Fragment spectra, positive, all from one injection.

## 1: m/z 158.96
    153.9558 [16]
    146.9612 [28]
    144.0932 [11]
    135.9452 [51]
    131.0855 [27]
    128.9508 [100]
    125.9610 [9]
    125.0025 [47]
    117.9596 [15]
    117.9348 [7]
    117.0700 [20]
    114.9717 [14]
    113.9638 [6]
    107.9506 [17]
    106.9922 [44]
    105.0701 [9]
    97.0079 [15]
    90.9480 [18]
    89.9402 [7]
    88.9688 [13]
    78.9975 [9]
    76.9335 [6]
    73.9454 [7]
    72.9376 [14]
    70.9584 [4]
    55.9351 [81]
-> Likely inorganic or metal-containing ion. (p = 0.80). RT 3.0 min.

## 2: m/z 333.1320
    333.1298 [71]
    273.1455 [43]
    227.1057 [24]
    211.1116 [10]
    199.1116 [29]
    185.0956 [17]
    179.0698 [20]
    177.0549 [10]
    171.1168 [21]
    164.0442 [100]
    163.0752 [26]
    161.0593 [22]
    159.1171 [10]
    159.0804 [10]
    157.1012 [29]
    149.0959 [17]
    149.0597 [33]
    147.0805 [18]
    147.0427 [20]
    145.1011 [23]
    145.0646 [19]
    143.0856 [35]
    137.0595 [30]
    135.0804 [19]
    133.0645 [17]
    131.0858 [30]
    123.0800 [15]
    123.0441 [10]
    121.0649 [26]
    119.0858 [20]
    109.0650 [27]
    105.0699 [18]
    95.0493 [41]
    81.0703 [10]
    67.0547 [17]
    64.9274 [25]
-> By mass alone: 171.1168 C13H15+, 157.1012 C12H13+, 149.0959 C10H13O+, 143.0856 C11H11+, 135.0804 C9H11O+, 131.0858 C10H11+, 123.0441 C7H7O2+, 121.0649 C8H9O+, 119.0858 C9H11+, 109.0650 C7H9O+, 105.0699 C8H9+, 95.0493 C6H7O+, 81.0703 C6H9+, 67.0547 C5H7+. RT 2.8 min.

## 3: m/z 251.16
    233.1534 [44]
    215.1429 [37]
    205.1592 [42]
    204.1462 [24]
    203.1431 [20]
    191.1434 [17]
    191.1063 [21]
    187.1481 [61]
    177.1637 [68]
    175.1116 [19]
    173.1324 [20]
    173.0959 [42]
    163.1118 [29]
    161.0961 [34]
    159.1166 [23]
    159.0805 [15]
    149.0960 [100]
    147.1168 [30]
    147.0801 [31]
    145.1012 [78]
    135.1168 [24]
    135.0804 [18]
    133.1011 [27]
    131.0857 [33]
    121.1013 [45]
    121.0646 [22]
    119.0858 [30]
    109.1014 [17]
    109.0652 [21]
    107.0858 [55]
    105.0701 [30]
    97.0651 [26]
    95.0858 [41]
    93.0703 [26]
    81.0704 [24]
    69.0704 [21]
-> By mass alone: 93.0703 C7H9+, 81.0704 C6H9+, 69.0704 C5H9+. RT 2.8 min.

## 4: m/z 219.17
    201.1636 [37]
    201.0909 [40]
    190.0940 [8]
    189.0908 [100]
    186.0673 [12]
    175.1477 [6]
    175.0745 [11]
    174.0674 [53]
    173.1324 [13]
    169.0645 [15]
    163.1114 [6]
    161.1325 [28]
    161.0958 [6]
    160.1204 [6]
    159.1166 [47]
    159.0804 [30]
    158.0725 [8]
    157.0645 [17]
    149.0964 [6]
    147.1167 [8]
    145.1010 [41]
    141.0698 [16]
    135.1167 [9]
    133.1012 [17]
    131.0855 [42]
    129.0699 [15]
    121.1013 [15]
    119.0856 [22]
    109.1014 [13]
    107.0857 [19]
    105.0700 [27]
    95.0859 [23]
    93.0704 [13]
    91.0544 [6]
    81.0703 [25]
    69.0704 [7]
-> By mass alone: 69.0704 C5H9+. RT 2.9 min.

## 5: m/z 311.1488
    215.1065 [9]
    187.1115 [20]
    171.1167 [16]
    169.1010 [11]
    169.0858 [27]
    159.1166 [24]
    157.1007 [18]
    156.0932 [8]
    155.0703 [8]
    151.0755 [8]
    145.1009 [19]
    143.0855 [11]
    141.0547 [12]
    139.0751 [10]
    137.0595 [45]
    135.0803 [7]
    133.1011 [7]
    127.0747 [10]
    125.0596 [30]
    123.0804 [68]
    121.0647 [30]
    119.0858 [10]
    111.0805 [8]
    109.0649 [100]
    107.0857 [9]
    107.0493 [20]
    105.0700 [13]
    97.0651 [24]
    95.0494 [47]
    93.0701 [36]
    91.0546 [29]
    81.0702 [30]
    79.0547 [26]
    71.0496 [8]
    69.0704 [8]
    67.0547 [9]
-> By mass alone: 171.1167 C13H15+, 157.1007 C12H13+, 155.0703 C8H11O3+, 143.0855 C11H11+, 141.0547 C7H9O3+, 135.0803 C9H11O+, 125.0596 C7H9O2+, 123.0804 C8H11O+, 121.0647 C8H9O+, 119.0858 C9H11+, 111.0805 C7H11O+, 109.0649 C7H9O+, 107.0857 C8H11+, 107.0493 C7H7O+, 105.0700 C8H9+, 97.0651 C6H9O+, 95.0494 C6H7O+, 93.0701 C7H9+, 91.0546 C7H7+, 81.0702 C6H9+, 79.0547 C6H7+, 71.0496 C4H7O+, 69.0704 C5H9+, 67.0547 C5H7+. RT 2.7 min.

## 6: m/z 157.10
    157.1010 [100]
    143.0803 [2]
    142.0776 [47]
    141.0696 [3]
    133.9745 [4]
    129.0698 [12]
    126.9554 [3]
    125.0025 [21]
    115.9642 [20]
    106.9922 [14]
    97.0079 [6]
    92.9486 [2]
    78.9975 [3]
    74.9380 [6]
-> By mass alone: 141.0696 C11H9+, 129.0698 C10H9+. RT 2.8 min.

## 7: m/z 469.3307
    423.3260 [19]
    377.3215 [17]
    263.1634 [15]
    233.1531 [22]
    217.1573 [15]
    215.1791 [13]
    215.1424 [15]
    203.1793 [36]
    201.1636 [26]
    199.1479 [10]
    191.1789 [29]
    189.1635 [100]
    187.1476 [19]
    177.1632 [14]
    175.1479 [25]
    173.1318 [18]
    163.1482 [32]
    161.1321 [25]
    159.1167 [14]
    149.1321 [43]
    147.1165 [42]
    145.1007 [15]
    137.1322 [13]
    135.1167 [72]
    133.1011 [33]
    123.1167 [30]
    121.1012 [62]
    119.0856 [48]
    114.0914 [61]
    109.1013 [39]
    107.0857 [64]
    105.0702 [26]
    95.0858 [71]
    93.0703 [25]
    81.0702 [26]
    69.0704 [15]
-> By mass alone: 163.1482 C12H19+, 161.1321 C12H17+, 149.1321 C11H17+, 147.1165 C11H15+, 137.1322 C10H17+, 135.1167 C10H15+, 123.1167 C9H15+, 119.0856 C9H11+, 114.0914 C6H12NO+, 109.1013 C8H13+, 107.0857 C8H11+, 105.0702 C8H9+, 95.0858 C7H11+, 93.0703 C7H9+, 81.0702 C6H9+, 69.0704 C5H9+. RT 2.8 min.

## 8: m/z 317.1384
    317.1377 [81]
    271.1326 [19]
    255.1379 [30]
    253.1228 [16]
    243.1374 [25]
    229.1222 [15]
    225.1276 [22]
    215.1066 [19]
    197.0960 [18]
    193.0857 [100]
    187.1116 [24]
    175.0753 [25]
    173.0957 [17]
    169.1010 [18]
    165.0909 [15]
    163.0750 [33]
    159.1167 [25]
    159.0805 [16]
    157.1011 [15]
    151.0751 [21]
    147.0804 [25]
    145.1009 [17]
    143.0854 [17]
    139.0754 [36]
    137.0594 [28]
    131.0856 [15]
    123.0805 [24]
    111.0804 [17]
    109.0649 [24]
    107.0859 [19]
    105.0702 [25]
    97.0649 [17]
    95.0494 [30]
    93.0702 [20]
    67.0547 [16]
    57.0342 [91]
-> By mass alone: 169.1010 C13H13+, 157.1011 C12H13+, 143.0854 C11H11+, 131.0856 C10H11+, 123.0805 C8H11O+, 111.0804 C7H11O+, 109.0649 C7H9O+, 107.0859 C8H11+, 105.0702 C8H9+, 97.0649 C6H9O+, 95.0494 C6H7O+, 93.0702 C7H9+, 67.0547 C5H7+. RT 2.9 min.

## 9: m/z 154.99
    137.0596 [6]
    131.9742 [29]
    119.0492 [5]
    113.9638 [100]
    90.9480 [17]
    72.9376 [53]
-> Likely inorganic or metal-containing ion. (p = 0.80). RT 3.0 min.

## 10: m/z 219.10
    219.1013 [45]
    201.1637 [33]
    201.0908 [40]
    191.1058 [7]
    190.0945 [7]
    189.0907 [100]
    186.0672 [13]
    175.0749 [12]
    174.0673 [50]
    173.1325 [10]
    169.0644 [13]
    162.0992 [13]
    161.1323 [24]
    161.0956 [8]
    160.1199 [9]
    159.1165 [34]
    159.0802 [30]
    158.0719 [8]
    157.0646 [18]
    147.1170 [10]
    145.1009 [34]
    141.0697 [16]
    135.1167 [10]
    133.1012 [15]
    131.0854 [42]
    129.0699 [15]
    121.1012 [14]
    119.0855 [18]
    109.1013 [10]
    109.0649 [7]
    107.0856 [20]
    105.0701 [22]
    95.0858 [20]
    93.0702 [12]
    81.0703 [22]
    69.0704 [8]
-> By mass alone: 147.1170 C11H15+, 141.0697 C11H9+, 135.1167 C10H15+, 131.0854 C10H11+, 129.0699 C10H9+, 119.0855 C9H11+, 109.1013 C8H13+, 109.0649 C7H9O+, 107.0856 C8H11+, 105.0701 C8H9+, 95.0858 C7H11+, 93.0702 C7H9+, 81.0703 C6H9+, 69.0704 C5H9+. RT 2.9 min.

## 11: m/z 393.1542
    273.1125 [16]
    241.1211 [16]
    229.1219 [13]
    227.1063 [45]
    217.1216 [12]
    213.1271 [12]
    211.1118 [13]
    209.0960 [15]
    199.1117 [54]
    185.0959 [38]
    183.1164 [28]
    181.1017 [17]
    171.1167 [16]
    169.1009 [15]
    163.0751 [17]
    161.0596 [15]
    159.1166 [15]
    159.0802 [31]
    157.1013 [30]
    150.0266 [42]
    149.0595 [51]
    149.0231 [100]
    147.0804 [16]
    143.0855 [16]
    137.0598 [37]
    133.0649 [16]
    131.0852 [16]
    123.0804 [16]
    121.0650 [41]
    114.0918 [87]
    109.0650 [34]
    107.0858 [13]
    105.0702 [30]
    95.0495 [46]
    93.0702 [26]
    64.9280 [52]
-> By mass alone: 171.1167 C13H15+, 169.1009 C13H13+, 157.1013 C12H13+, 143.0855 C11H11+, 131.0852 C10H11+, 123.0804 C8H11O+, 121.0650 C8H9O+, 114.0918 C6H12NO+, 109.0650 C7H9O+, 107.0858 C8H11+, 105.0702 C8H9+, 95.0495 C6H7O+, 93.0702 C7H9+. RT 2.8 min.

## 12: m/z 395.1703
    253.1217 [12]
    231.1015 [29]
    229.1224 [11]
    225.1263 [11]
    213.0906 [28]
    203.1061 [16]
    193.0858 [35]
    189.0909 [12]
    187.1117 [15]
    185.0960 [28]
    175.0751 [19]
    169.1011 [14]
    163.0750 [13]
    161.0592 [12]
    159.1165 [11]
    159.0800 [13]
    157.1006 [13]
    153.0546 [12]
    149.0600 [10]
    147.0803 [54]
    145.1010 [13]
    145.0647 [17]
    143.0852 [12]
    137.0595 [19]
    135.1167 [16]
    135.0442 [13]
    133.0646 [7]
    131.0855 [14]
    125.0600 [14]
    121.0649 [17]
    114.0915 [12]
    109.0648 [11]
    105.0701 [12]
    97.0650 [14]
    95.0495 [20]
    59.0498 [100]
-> By mass alone: 169.1011 C13H13+, 153.0546 C8H9O3+, 143.0852 C11H11+, 135.1167 C10H15+, 131.0855 C10H11+, 125.0600 C7H9O2+, 121.0649 C8H9O+, 114.0915 C6H12NO+, 109.0648 C7H9O+, 105.0701 C8H9+, 97.0650 C6H9O+, 95.0495 C6H7O+. RT 2.8 min.

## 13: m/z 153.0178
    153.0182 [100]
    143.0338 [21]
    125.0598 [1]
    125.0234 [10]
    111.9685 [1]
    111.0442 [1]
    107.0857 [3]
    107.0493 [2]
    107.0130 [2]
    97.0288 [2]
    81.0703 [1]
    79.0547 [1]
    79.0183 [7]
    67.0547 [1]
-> By mass alone: 125.0234 C6H5O3+, 97.0288 C5H5O2+, 79.0183 C5H3O+. RT 2.8 min.

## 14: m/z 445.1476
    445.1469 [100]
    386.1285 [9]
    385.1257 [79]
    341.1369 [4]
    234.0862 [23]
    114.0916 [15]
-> By mass alone: 114.0916 C6H12NO+. RT 2.9 min.

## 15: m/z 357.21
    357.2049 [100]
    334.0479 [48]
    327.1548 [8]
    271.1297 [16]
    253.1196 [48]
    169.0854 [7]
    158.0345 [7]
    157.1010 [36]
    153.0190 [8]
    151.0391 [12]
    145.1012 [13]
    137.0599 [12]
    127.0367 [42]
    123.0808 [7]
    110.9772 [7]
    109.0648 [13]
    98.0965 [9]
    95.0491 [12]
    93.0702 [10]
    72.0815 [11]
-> By mass alone: 157.1010 C12H13+, 137.0599 C8H9O2+, 123.0808 C8H11O+, 109.0648 C7H9O+, 98.0965 C6H12N+, 95.0491 C6H7O+, 93.0702 C7H9+. RT 2.8 min.

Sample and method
Organism or sample type: Euphorbiaceae
Acquired on: Q-Exactive Plus
Preparation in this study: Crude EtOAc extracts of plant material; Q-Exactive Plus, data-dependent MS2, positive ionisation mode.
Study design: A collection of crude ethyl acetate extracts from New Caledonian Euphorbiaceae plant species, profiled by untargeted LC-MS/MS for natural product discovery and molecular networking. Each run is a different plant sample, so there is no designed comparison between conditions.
This injection: method: Q-Exactive Plus, ddMS2, positive mode; extract: ethyl acetate; setting: New Caledonia; material: plant crude extract
Dataset: New Caledonian Euphorbiaceae part1
Repository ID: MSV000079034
